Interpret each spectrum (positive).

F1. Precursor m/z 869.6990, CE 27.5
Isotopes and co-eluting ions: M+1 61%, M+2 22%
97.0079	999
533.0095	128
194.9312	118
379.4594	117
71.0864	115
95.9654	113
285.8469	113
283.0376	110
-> Ion formula C53H98KO6+; adduct and structure open. This ion alone may not settle the call. Some main peaks are unassigned, so the spectrum may be mixed. Observed at 1221 s.

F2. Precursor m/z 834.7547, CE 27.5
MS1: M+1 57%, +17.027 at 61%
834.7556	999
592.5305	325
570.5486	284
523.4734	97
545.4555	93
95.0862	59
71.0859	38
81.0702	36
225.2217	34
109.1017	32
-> Ion formula probably C52H100NO6+. Estimated probability 0.58. Observed at 1221 s.
Assigned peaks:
- m/z 71.0859 C5H11+
- m/z 81.0702 C6H9+
- m/z 95.0862 C7H11+
- m/z 109.1017 C8H13+
- m/z 225.2217 C15H29O+
- m/z 523.4734 C33H63O4+
- m/z 570.5486 C35H72NO4+
- m/z 834.7556 C52H100NO6+ precursor

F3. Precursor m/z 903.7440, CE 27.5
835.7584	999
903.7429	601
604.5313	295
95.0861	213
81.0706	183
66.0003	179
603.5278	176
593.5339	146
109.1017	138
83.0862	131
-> C57H100NaO6+; most likely C57H100O6 as [M+Na]+. No structure assigned. A better scan would help confirm this. Estimated probability 0.91. The spectrum may be mixed. Observed at 1223 s.
Assigned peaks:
- m/z 81.0706 C6H9+
- m/z 83.0862 C6H11+
- m/z 95.0861 C7H11+
- m/z 109.1017 C8H13+
- m/z 835.7584 C56H99O4+ (loss of CHNaO2)
- m/z 903.7429 C57H100NaO6+ precursor

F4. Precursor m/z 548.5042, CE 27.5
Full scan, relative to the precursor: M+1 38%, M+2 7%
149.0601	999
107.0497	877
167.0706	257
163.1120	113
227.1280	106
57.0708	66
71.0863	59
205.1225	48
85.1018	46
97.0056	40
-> [M+NH4]+ of C35H62O3; probably Irganox 1076, CCCCCCCCCCCCCCCCCCOC(=O)CCc1cc(C(C)(C)C)c(O)c(C(C)(C)C)c1 or a near isomer. Likely class: Fatty Acyls. Estimated probability 0.83. Observed at 1227 s.
Possible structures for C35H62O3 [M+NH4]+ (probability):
- Irganox 1076, CCCCCCCCCCCCCCCCCCOC(=O)CCc1cc(C(C)(C)C)c(O)c(C(C)(C)C)c1 0.83
- something else 0.17
Assigned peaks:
- m/z 57.0708 C4H9+
- m/z 71.0863 C5H11+
- m/z 85.1018 C6H13+
- m/z 107.0497 C7H7O+
- m/z 149.0601 C9H9O2+
- m/z 163.1120 C11H15O+
- m/z 167.0706 C9H11O3+
- m/z 205.1225 C13H17O2+

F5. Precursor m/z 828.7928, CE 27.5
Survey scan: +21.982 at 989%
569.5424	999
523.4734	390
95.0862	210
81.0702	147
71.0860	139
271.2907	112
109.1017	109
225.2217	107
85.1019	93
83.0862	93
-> Fragments with one fitting formula: 109.1017 C8H13+, 95.0862 C7H11+, 85.1019 C6H13+, 83.0862 C6H11+, 81.0702 C6H9+, 71.0860 C5H11+. Formula: undetermined. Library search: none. Observed at 1222 s.

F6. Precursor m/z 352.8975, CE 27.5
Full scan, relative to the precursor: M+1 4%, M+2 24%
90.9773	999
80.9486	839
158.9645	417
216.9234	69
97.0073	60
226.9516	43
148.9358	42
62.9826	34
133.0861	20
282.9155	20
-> Likely inorganic or metal-containing ion. Estimated probability 0.80. Observed at 1220 s.

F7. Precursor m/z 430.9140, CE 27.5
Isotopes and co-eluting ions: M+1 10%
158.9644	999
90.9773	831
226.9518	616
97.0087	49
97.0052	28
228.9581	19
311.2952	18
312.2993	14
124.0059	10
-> Likely salt cluster ion: C6H6O12Na7+. Estimated probability 0.84. Observed at 1225 s.

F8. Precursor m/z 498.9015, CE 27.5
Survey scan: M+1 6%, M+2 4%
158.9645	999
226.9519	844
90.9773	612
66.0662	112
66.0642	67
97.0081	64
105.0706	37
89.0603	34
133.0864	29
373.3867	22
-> Likely salt cluster ion: C7H3O10F6Na6+. Estimated probability 0.96. Observed at 1220 s.

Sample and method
Source: Homo sapiens
Mass spectrometer: Thermo Q Exactive Orbitrap
Study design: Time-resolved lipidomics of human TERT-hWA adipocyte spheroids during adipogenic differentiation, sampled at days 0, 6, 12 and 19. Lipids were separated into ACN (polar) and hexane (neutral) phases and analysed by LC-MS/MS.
Sample: strain: TERT-hWA; time: day 6; extract: hexane phase; material: Adipocyte spheroids; method: hexane phase; reversed phase C18; positive mode; treatment: adipogenic differentiation cocktail
Title: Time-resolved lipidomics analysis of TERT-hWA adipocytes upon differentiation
